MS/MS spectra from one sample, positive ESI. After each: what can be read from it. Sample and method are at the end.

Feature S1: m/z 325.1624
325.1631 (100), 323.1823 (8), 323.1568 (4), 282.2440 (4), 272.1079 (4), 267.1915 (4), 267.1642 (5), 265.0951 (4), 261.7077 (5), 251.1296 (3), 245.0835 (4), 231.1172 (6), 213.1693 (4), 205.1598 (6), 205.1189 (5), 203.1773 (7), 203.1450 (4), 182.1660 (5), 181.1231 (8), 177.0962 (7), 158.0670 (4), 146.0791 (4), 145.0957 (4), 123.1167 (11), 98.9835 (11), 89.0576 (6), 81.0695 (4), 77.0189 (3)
Tentative composition C15H26NaO6+. This scan alone may not settle the call. Observed at 5.0 min.

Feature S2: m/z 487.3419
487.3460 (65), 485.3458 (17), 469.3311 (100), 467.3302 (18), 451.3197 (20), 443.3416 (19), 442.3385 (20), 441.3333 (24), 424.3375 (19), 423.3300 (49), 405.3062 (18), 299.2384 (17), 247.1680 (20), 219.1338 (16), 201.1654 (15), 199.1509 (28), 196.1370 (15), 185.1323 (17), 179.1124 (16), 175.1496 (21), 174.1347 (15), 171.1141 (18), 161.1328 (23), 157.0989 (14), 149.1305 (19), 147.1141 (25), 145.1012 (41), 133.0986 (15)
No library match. No confident formula. Precursor loses H2O to 469.3311, 2 H2O to 451.3197. Fragments with one fitting formula: 161.1328 C12H17+, 145.1012 C11H13+. Observed at 5.0 min.

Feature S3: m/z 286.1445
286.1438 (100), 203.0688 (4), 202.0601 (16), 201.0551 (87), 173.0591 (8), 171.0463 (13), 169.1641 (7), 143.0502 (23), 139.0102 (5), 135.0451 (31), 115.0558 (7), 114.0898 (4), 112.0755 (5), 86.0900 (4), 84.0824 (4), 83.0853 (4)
The ion is C17H20NO3+. Class: Benzodioxoles. This scan alone may not settle the call. Confidence 0.98. Observed at 5.1 min.
Annotated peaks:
286.1438: C17H20NO3+ (precursor)
201.0551: C12H9O3+ loss of C5H11N
173.0591: C11H9O2+
135.0451: C8H7O2+
112.0755: C6H10NO+
83.0853: C6H11+

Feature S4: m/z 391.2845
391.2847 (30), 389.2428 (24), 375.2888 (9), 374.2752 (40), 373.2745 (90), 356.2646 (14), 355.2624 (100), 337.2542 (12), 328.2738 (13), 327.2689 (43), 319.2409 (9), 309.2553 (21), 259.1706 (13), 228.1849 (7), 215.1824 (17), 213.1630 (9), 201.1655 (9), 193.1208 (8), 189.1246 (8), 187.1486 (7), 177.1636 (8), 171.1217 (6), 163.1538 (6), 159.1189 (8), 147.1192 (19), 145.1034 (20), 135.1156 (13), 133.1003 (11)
The ion is C24H39O4+. This scan alone may not settle the call. Confidence 0.98. Observed at 5.0 min.
Annotated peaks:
391.2847: C24H39O4+ (precursor)
373.2745: C24H37O3+ loss of H2O
355.2624: C24H35O2+ loss of 2 H2O
337.2542: C24H33O+ loss of 3 H2O
327.2689: C23H35O+ loss of CH2O2 + H2O
319.2409: C24H31+ loss of H8O4
259.1706: C17H23O2+
213.1630: C16H21+
187.1486: C14H19+
177.1636: C13H21+
133.1003: C10H13+

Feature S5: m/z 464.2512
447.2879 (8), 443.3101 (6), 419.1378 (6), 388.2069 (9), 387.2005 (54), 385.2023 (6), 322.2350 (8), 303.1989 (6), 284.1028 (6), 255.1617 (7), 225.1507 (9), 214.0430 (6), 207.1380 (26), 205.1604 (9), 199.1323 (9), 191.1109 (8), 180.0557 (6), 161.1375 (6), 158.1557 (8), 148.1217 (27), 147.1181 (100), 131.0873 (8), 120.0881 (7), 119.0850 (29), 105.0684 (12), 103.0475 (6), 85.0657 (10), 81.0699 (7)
Tentative composition C21H38NO10+. This scan alone may not settle the call. Observed at 5.0 min.

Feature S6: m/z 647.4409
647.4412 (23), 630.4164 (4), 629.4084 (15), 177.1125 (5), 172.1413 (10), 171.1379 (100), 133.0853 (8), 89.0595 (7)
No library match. Ranked ion formulas (unconfirmed): C40H59N2O5+ 0.47. Fragments with one fitting formula: 89.0595 C4H9O2+. Observed at 5.1 min.

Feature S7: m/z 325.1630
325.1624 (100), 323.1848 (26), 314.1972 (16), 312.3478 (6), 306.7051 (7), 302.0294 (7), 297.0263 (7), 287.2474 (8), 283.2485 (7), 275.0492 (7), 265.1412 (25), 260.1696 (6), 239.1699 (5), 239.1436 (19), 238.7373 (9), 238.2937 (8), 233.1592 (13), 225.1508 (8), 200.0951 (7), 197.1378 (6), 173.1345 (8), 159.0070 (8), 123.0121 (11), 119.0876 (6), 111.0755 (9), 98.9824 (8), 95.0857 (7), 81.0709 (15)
Tentative composition C15H26NaO6+. This scan alone may not settle the call. Observed at 5.0 min.

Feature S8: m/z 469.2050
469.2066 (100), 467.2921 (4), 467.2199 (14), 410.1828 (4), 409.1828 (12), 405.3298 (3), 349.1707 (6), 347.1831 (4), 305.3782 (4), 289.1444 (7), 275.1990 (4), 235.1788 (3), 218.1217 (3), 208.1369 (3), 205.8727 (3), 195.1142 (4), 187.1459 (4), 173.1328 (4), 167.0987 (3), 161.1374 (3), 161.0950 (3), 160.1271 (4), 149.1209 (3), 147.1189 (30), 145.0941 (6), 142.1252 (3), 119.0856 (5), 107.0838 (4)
Tentative composition C21H34NaO10+. This scan alone may not settle the call. Observed at 5.0 min.

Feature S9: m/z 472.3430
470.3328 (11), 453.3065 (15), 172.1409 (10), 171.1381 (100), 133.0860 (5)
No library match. Ranked ion formulas (unconfirmed): C29H46NO4+ 0.17. Observed at 5.0 min.

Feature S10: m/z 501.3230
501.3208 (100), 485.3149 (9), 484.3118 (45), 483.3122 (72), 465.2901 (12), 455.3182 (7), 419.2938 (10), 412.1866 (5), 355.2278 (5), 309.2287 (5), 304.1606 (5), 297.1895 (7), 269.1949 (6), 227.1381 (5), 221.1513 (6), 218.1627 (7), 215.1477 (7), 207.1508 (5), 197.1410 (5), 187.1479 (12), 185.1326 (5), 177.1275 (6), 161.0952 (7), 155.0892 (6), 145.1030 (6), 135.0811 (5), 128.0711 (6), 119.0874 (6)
Tentative composition C30H45O6+. This scan alone may not settle the call. Confidence 0.75. Observed at 4.9 min.
Annotated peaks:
501.3208: C30H45O6+ (precursor)
483.3122: C30H43O5+ loss of H2O
455.3182: C29H43O4+ loss of CH2O2
419.2938: C29H39O2+ loss of CH6O4
355.2278: C23H31O3+
309.2287: C15H33O6+
187.1479: C14H19+
185.1326: C14H17+
177.1275: C12H17O+
161.0952: C11H13O+
135.0811: C9H11O+

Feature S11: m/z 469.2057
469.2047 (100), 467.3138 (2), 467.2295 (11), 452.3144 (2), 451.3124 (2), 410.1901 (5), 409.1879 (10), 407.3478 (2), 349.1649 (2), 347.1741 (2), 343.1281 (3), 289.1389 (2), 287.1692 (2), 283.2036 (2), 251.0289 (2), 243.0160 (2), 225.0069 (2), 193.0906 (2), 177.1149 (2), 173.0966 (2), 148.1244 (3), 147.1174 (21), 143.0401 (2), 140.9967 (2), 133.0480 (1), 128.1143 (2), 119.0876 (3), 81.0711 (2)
Tentative composition C21H34NaO10+. This scan alone may not settle the call. Confidence 0.81. Observed at 5.0 min.
Annotated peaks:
469.2047: C21H34NaO10+ (precursor)
409.1879: C21H29O8+ loss of H5NaO2
349.1649: C19H25O6+
283.2036: C18H28NaO+
173.0966: C12H13O+
148.1244: C11H16+•
147.1174: C11H15+

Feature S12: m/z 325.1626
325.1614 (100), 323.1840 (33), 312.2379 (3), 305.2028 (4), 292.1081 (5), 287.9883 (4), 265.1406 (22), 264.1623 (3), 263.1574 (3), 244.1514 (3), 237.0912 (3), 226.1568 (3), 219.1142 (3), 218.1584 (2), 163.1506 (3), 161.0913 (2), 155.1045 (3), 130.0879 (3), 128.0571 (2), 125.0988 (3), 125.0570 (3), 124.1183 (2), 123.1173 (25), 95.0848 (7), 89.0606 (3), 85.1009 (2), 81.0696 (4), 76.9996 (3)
Tentative composition C15H26NaO6+. This scan alone may not settle the call. Confidence 0.78. Observed at 5.1 min.
Annotated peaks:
325.1614: C15H26NaO6+ (precursor)
265.1406: C13H22NaO4+ loss of C2H4O2
155.1045: C7H16NaO2+
125.0570: C5H10NaO2+
123.1173: C9H15+
95.0848: C7H11+
89.0606: C4H9O2+
85.1009: C6H13+
81.0696: C6H9+
76.9996: C3H2NaO+

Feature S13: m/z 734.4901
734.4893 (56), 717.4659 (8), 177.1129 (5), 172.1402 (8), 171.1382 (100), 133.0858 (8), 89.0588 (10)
[M+NH4]+ of C34H68O15, probably CCCCCCCC(=O)OCCOCCOCCOCCOCCOCCOCCOCCOCCOCCOCCOCCOCCO. Class: Fatty Acyls. Confidence 0.74. Observed at 5.1 min.
Structure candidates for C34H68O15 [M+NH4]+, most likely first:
74% CCCCCCCC(=O)OCCOCCOCCOCCOCCOCCOCCOCCOCCOCCOCCOCCOCCO
4% CCCCC(CC)C(=O)OCCOCCOCCOCCOCCOCCOCCOCCOCCOCCOCCOCCOCCO
22% other
Annotated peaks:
734.4893: C34H72NO15+ (precursor)
717.4659: C34H69O15+ loss of NH3
177.1129: C8H17O4+
171.1382: C10H19O2+
133.0858: C6H13O3+
89.0588: C4H9O2+

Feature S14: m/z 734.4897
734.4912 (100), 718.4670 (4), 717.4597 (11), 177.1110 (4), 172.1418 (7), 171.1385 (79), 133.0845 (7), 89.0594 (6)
[M+NH4]+ of C34H68O15, probably CCCCCCCC(=O)OCCOCCOCCOCCOCCOCCOCCOCCOCCOCCOCCOCCOCCO. Confidence 0.74. Observed at 5.1 min.
Structure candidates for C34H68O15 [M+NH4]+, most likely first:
74% CCCCCCCC(=O)OCCOCCOCCOCCOCCOCCOCCOCCOCCOCCOCCOCCOCCO
4% CCCCC(CC)C(=O)OCCOCCOCCOCCOCCOCCOCCOCCOCCOCCOCCOCCOCCO
22% other
Annotated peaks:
734.4912: C34H72NO15+ (precursor)
717.4597: C34H69O15+ loss of NH3
171.1385: C10H19O2+
89.0594: C4H9O2+

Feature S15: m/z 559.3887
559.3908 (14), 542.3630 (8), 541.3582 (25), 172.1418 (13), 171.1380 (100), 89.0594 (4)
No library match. Ranked ion formulas (unconfirmed): C36H51N2O3+ 0.76. Observed at 5.1 min.

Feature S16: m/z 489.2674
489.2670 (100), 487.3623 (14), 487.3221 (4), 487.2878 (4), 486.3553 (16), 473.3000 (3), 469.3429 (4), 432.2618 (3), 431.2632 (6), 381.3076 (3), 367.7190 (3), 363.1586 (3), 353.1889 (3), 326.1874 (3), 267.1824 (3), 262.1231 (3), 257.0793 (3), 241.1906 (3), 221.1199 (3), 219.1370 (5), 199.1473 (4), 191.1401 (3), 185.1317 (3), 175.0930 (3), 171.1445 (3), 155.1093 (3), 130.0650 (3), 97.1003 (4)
Tentative composition C22H42NaO10+. This scan alone may not settle the call. Observed at 5.1 min.

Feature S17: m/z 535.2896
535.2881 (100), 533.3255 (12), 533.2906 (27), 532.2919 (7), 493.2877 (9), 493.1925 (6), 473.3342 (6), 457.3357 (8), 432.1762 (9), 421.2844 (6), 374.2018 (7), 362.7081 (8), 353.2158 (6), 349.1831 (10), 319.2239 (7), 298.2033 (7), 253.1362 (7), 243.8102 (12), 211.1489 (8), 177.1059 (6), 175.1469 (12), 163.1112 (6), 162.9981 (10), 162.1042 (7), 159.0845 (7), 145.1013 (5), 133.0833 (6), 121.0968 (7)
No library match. No confident formula. Fragments with one fitting formula: 145.1013 C11H13+, 121.0968 C4H13N2O2+. Observed at 5.1 min.

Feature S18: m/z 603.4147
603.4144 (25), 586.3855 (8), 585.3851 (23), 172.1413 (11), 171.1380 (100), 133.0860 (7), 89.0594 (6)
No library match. Ranked ion formulas (unconfirmed): C38H55N2O4+ 0.28. Fragments with one fitting formula: 89.0594 C4H9O2+. Observed at 5.1 min.

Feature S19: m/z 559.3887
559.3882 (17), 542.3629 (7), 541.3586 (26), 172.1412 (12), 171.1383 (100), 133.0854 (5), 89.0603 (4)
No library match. Ranked ion formulas (unconfirmed): C36H51N2O3+ 0.63. Fragments with one fitting formula: 171.1383 C10H19O2+. Observed at 5.1 min.

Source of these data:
Source: Homo sapiens
Acquired on: maXis
Study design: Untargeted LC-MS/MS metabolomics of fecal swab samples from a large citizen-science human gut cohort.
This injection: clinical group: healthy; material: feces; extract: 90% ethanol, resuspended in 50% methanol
Study: AmericanGut3K dataset
Keywords: Fecal
